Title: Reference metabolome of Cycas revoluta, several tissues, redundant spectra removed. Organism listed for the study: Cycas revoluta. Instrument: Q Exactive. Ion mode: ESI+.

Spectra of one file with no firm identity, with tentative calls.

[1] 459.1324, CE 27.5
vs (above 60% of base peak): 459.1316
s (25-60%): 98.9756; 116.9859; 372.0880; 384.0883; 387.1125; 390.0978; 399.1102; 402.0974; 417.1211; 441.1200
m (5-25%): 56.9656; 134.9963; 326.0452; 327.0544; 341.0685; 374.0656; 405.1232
Precursor loses C2H2O to 417.1211.

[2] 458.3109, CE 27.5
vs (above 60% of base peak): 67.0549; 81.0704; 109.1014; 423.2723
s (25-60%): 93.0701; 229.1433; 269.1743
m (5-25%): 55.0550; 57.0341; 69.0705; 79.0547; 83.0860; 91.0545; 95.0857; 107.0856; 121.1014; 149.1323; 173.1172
Assigned ions: 109.1014 C8H13+, 67.0549 C5H7+. Ion formula probably C24H44NO7+. Confidence 0.75.

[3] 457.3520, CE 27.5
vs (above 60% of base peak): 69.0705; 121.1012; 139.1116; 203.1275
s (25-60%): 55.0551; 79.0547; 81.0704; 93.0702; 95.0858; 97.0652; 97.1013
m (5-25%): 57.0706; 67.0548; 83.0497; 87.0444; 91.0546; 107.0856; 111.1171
Assigned ions: 203.1275 C10H19O4+, 139.1116 C9H15O+, 121.1012 C9H13+, 93.0702 C7H9+, 81.0704 C6H9+, 69.0705 C5H9+. Ion formula probably C26H49O6+. Confidence 0.60.

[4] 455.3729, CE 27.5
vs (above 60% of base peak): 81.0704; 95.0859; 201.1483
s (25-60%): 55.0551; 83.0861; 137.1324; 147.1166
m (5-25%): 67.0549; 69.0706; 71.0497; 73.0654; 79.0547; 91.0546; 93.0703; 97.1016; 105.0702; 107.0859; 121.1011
Ion formula probably C27H51O5+.

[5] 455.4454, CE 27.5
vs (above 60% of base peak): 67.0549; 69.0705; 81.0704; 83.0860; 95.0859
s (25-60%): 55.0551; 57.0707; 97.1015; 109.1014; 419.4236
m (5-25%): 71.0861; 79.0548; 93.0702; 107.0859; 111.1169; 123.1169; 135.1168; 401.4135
Precursor loses 2 H2O to 419.4236, 3 H2O to 401.4135. Ion formula probably C29H59O3+. Confidence 0.66.

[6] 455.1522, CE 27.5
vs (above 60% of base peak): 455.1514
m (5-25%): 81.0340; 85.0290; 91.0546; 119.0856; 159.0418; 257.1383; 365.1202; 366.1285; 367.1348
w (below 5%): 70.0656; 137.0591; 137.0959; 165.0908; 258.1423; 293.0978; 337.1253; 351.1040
Small ions: 119.0856 C9H11+, 91.0546 C7H7+, 85.0290 C4H5O2+, 81.0340 C5H5O+, 70.0656 C4H8N+.

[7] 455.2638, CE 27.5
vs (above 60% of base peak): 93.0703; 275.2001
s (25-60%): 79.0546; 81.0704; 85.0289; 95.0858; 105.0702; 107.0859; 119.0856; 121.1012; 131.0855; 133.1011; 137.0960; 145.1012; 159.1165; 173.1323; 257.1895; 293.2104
Precursor loses C6H10O5 to 293.2104, C6H12O6 to 275.2001. Ion C24H39O8+, likely [M+H]+ of C24H38O8; structure open. Confidence 0.74.

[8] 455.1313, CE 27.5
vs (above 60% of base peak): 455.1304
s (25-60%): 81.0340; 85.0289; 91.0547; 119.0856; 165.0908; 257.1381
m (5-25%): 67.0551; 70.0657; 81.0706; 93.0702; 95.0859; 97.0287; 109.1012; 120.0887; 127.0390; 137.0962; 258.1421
Small ions: 137.0962 C9H13O+, 119.0856 C9H11+, 91.0547 C7H7+, 85.0289 C4H5O2+, 81.0340 C5H5O+.

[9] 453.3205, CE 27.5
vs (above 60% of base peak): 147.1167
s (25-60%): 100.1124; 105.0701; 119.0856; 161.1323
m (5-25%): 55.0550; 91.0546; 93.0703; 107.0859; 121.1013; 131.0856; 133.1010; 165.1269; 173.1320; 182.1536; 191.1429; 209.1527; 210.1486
Assigned ions: 147.1167 C11H15+, 119.0856 C9H11+, 105.0701 C8H9+. Ion formula probably C26H45O6+. Confidence 0.85.

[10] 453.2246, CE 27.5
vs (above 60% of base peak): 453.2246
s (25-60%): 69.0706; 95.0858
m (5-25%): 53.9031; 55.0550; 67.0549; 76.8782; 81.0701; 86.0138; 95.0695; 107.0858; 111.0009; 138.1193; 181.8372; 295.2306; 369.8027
Ion formula probably C25H34NaO6+. Confidence 0.64.

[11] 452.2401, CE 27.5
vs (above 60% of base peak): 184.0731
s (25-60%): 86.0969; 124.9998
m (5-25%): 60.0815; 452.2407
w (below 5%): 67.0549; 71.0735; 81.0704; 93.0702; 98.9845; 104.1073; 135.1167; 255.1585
Assigned ions: 184.0731 C5H15NO4P+, 86.0969 C5H12N+. A weak lead: LPC 12:2;O, C20H38NO8P, [M+H]+. Confidence 0.76.

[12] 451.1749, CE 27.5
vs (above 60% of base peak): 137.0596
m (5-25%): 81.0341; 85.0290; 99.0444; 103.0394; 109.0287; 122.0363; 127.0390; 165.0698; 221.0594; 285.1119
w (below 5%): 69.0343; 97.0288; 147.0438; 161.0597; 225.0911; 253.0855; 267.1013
Ion C26H27O7+, likely [M+H]+ of C26H26O7; structure open. Confidence 0.79.
Chance of each structure for C26H26O7 [M+H]+: COc1cc(C2Oc3cc(OCCO)c4c(c3CC2O)CCc2cc(O)ccc2-4)ccc1O, p=0.50; none of these, p=0.50

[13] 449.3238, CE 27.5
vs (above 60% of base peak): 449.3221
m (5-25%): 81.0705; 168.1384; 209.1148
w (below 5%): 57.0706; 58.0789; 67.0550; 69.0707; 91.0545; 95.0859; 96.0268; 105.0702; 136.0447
Main product ions: 209.1148 C10H18NaO3+, 81.0705 C6H9+. Ion formula probably C25H46NaO5+. Confidence 0.63.

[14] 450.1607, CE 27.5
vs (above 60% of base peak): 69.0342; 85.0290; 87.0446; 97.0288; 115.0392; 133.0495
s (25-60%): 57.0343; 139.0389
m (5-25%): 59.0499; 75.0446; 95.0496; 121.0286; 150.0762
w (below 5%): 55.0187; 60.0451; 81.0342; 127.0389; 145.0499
Fragments: 115.0392 C5H7O3+, 97.0288 C5H5O2+, 85.0290 C4H5O2+, 69.0342 C4H5O+. Tentatively O=C(O)c1ccc(OC2OC(COC3OCC(O)(CO)C3O)C(O)C(O)C2O)cc1 or a related isomer (C18H24O12, [M+NH4]+). Confidence 0.52.
Chance of each structure for C18H24O12 [M+NH4]+: Apiosylglucosyl 4-hydroxybenzoate, O=C(OC1OC(COC2OCC(O)(CO)C2O)C(O)C(O)C1O)c1ccc(O)cc1, p=0.24; O=C(O)c1ccc(OC2OC(COC3OCC(O)(CO)C3O)C(O)C(O)C2O)cc1, p=0.10; O=C(O)c1ccc(OC2OC(CO)C(O)C(O)C2OC2OCC(O)(CO)C2O)cc1 (in silico), p=0.05; none of these, p=0.61

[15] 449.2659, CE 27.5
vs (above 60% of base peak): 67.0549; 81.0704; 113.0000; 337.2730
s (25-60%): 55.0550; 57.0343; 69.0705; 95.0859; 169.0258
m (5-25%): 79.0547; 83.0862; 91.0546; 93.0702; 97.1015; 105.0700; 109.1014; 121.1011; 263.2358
Peaks explained: 337.2730 C21H37O3+, 113.0000 CH6O4P+. Ion C22H42O7P+, likely [M+H]+ of C22H41O7P; structure open. Confidence 0.87.
Chance of each structure for C22H41O7P [M+H]+: CCCCCC=CCC=CCCCCCCCC(=O)OCC(O)COP(=O)(O)OC, p=0.50; CCCCCC=CCC=CCCCCCCCC(=O)OC(CO)COP(=O)(O)OC (in silico), p=0.04; none of these, p=0.46

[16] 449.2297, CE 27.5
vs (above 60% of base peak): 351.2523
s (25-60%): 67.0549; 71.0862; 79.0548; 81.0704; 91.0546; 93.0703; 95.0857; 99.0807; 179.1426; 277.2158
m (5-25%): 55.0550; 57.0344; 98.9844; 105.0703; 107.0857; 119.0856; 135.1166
Precursor loses H3PO4 to 351.2523. A weak lead: LPA 18:3;O, C21H37O8P, [M+H]+. Confidence 0.77.

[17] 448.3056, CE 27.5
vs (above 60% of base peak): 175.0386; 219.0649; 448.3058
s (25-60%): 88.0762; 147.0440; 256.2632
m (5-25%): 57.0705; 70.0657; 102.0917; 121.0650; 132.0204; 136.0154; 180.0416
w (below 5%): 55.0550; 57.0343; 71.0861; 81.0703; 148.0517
Ion formula probably C26H42NO5+. Confidence 0.51.

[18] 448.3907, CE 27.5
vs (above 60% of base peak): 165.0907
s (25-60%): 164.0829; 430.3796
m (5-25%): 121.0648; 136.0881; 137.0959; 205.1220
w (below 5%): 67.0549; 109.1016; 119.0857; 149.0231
Precursor loses H2O to 430.3796. Small ions: 121.0648 C8H9O+. Candidate ion formulas, none certain: C27H50N3O2+, score 0.76. Top candidate: [M+H]+ of C27H49N3O2.

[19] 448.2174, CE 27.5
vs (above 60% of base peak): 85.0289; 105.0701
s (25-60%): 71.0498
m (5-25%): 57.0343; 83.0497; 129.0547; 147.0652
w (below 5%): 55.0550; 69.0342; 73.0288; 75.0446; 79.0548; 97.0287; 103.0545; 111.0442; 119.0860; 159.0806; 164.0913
Assigned ions: 129.0547 C6H9O3+, 105.0701 C8H9+, 85.0289 C4H5O2+, 71.0498 C4H7O+. Tentatively CC1OC(OC2C(O)C(CO)OC(OCCc3ccccc3)C2O)C(O)C(O)C1O or a related isomer (C20H30O10, [M+NH4]+). Likely class: Organooxygen compounds. Confidence 0.52.

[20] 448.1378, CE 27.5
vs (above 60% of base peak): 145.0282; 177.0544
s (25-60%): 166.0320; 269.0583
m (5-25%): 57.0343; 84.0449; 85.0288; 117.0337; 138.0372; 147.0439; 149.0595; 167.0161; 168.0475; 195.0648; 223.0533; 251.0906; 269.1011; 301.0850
Small ions: 85.0288 C4H5O2+, 84.0449 C4H6NO+. Candidate ion formulas, none certain: C17H26N3O9S+, score 0.39.

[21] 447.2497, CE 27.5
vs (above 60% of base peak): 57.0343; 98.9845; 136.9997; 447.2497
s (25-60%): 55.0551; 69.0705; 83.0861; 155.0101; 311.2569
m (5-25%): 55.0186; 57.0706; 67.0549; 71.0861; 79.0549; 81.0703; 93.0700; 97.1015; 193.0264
Small ions: 97.1015 C7H13+, 83.0861 C6H11+, 81.0703 C6H9+, 69.0705 C5H9+, 67.0549 C5H7+.

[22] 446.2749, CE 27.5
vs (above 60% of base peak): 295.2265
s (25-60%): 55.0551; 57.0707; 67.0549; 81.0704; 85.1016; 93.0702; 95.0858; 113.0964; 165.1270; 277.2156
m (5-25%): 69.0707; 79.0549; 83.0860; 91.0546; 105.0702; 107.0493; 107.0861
Ion formula probably C22H40NO8+. Confidence 0.76.

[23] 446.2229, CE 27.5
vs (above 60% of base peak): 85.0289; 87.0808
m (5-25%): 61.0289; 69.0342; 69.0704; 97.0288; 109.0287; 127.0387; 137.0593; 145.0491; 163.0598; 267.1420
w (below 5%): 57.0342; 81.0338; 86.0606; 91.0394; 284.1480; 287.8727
Ion formula probably C17H36NO12+. Confidence 0.81.
Chance of each structure for C17H32O12 [M+NH4]+: CC(CCOC1OC(CO)C(O)C(O)C1O)COC1OC(CO)C(O)C(O)C1O, p=0.17; CCC(O)CCOC1OC(CO)C(OC2OC(CO)C(O)C(O)C2O)C(O)C1O, p=0.17; CC(C)(CCO)OC1OC(CO)C(OC2OC(CO)C(O)C(O)C2O)C(O)C1O, p=0.09; CC(O)CC(C)OC1OC(COC2OC(CO)C(O)C(O)C2O)C(O)C(O)C1O, p=0.07; CC(C)(COC1OC(CO)C(O)C(O)C1O)COC1OC(CO)C(O)C(O)C1O, p=0.05; none of these, p=0.45

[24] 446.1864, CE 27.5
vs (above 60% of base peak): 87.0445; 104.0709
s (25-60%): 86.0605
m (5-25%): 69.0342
Small ions: 104.0709 C4H10NO2+, 87.0445 C4H7O2+, 86.0605 C4H8NO+, 69.0342 C4H5O+. Candidate ion formulas, none certain: C16H32NO13+, score 0.85; C29H24N3O2+, score 0.12.

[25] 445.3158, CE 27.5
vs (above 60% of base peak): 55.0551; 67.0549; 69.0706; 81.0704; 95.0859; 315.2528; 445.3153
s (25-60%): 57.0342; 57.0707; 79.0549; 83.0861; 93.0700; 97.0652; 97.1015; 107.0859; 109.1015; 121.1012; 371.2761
Fragments: 95.0859 C7H11+, 81.0704 C6H9+, 55.0551 C4H7+. Ion formula probably C24H45O7+. Confidence 0.61.
